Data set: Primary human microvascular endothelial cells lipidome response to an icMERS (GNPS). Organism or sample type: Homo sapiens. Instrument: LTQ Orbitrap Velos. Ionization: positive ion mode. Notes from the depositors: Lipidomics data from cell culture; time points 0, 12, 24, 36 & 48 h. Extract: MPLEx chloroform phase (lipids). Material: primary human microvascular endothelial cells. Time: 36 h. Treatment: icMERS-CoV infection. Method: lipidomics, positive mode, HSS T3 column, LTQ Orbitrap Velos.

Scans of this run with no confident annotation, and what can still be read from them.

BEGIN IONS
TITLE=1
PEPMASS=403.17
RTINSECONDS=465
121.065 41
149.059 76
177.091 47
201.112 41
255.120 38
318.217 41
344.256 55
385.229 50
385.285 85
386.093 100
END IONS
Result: Fragments with one fitting formula: 121.065 C8H9O+. Formula: undetermined. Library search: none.

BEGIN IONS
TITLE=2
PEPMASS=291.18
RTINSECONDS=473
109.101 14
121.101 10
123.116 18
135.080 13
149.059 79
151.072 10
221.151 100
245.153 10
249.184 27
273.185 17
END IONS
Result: Fragments with one fitting formula: 123.116 C9H15+, 109.101 C8H13+. Formula: undetermined. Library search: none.

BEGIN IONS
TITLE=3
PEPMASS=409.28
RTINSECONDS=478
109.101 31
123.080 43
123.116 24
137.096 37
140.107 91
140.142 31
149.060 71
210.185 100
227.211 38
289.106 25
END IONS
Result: Fragments with one fitting formula: 140.142 C9H18N+, 140.107 C8H14NO+, 137.096 C9H13O+, 123.116 C9H15+, 123.080 C8H11O+, 109.101 C8H13+. Formula: undetermined. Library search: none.

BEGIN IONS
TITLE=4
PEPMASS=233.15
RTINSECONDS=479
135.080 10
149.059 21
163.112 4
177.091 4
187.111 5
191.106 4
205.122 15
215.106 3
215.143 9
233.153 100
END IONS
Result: Formula: undetermined. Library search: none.

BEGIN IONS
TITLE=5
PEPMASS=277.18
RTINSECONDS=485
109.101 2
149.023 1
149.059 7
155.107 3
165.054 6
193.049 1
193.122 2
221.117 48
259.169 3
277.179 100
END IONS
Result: Fragments with one fitting formula: 155.107 C9H15O2+. Formula: undetermined. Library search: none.

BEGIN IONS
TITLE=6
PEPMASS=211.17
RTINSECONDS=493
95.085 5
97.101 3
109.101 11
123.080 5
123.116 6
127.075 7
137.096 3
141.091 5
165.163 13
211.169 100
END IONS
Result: Fragments with one fitting formula: 165.163 C12H21+, 141.091 C8H13O2+, 137.096 C9H13O+, 127.075 C7H11O2+, 123.116 C9H15+, 123.080 C8H11O+, 109.101 C8H13+, 97.101 C7H13+, 95.085 C7H11+. Formula: undetermined. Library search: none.

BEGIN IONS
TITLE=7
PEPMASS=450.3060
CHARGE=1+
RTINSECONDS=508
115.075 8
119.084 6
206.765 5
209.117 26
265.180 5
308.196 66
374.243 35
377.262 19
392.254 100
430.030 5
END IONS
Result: Formula: undetermined. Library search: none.

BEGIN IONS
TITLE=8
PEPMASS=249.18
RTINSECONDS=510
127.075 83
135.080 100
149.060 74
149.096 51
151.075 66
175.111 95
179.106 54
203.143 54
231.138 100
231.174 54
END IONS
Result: Formula: undetermined. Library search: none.
